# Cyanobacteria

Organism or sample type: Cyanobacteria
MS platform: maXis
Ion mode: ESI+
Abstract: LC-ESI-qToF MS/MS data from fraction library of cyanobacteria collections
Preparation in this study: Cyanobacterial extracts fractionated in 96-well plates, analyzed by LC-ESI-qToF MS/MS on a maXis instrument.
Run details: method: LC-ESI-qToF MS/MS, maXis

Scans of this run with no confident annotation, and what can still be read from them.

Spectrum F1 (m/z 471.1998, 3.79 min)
strong (>30%): 471.1989 [C24H32NaO8+ precursor] 323.1649 439.1717 [C23H28NaO7+ loss of CH4O]
medium (5-30%): 411.1797 440.1741 325.1392 [C18H22NaO4+ loss of C6H10O4] 319.1288 [C19H20NaO3+ loss of C5H12O5] 334.1483 307.1320 [C18H20NaO3+ loss of C6H12O5]
weak (<5%): 379.1498 397.1964 [C22H30NaO5+ loss of C2H2O3] 301.1008 247.0598 367.1477 [C20H24NaO5+ loss of C4H8O3] 395.1820 453.1885 [C24H30NaO7+ loss of H2O] 293.1541 335.1637
Annotation?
Ion formula probably C24H32NaO8+.

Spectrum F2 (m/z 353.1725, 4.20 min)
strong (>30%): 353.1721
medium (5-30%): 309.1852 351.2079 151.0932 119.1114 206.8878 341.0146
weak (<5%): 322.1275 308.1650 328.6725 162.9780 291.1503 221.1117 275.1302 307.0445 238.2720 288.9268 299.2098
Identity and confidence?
Ion formula probably C20H26NaO4+. Another ion of the same compound would help confirm this.

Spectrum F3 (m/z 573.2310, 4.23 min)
strong (>30%): 513.2080 [C26H34NaO9+ loss of C2H4O2] 573.2276 [C28H38NaO11+ precursor] 514.2155
medium (5-30%): 411.1840 421.1708 481.1838 453.1863 380.1553 379.1513 [C21H24NaO5+ loss of C7H14O6] 422.1523 542.2019 482.2064 495.1997 555.1837 249.1617 168.0969 281.1228 [C11H21O8+] 395.1491
What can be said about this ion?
Ion formula probably C28H38NaO11+.

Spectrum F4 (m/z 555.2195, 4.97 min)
strong (>30%): 495.1995 [C26H32NaO8+ loss of C2H4O2] 555.2155 [C28H36NaO10+ precursor] 496.2025
medium (5-30%): 435.1758 393.1693 497.2088 [C26H34NaO8+ loss of C2H2O2] 125.1020 538.9887 329.1782 433.0422 511.7741 119.0507 [C8H7O+] 137.9116 262.0998 267.1408 385.1696 455.1994 [C24H32NaO7+ loss of C4H4O3] 221.1267
Annotation?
Ion formula probably C28H36NaO10+.

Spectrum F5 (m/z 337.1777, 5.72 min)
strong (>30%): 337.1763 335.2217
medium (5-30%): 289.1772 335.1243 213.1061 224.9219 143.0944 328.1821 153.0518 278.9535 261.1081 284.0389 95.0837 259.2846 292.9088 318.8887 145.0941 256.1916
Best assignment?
Ion formula probably C20H26NaO3+. Another ion of the same compound would help confirm this.

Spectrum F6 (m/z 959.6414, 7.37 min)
strong (>30%): 491.3125 493.3275
medium (5-30%): 492.3159 495.3433 494.3287 959.6289 [C60H88NaO8+ precursor]
weak (<5%): 313.2542 [C22H33O+] 496.3448 509.3221 510.3288 479.3181 382.2839
Identity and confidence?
Ion formula probably C60H88NaO8+.

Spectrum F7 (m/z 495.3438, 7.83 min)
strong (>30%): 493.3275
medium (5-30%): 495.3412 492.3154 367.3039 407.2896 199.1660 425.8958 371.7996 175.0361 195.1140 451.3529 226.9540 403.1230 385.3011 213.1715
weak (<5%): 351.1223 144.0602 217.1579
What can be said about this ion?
Ion formula probably C30H48NaO4+.

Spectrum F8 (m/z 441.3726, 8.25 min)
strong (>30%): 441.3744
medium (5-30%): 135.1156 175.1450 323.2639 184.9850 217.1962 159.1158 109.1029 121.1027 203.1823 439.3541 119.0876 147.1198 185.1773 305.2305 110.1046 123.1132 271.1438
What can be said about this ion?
Ion formula probably C30H49O2+.

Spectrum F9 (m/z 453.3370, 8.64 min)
strong (>30%): 453.3366 [C30H45O3+ precursor]
medium (5-30%): 435.3242 [C30H43O2+ loss of H2O] 121.1016 [C9H13+] 217.1569 [C15H21O+] 381.2789 [C26H37O2+ loss of C4H8O] 437.3266 337.2534 [C24H33O+ loss of C6H12O2]
weak (<5%): 109.1044 149.1330 [C11H17+] 339.2640 [C24H35O+ loss of C6H10O2] 205.1568 [C14H21O+] 397.2719 [C26H37O3+ loss of C4H8] 95.0823 133.1024 [C10H13+] 119.0860 [C9H11+] 313.2544 [C22H33O+ loss of C8H12O2] 355.3082 219.1865
Best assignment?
Ion formula probably C30H45O3+.

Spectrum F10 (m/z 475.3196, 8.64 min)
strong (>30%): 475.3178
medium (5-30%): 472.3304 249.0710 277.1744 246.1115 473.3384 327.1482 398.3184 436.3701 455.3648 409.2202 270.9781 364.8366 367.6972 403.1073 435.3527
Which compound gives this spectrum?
Ion formula probably C30H44NaO3+. Another ion of the same compound would help confirm this.

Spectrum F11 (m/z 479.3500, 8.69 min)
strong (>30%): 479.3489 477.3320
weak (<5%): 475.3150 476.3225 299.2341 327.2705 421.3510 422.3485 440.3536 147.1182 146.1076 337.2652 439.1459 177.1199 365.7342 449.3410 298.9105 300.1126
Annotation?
Ion formula C30H48NaO3+; adduct and structure open. Another ion of the same compound would help confirm this.

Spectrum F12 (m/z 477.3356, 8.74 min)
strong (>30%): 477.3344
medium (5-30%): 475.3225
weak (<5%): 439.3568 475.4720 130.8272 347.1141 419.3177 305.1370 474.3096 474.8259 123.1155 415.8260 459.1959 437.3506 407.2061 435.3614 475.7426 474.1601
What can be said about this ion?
Ion formula probably C30H46NaO3+. Another ion of the same compound would help confirm this.

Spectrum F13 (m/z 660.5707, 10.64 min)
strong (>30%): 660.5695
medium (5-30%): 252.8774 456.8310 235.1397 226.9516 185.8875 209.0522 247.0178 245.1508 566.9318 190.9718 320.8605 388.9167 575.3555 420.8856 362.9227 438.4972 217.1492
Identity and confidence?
Ion formula probably C40H79KNO3+. Another ion of the same compound would help confirm this.
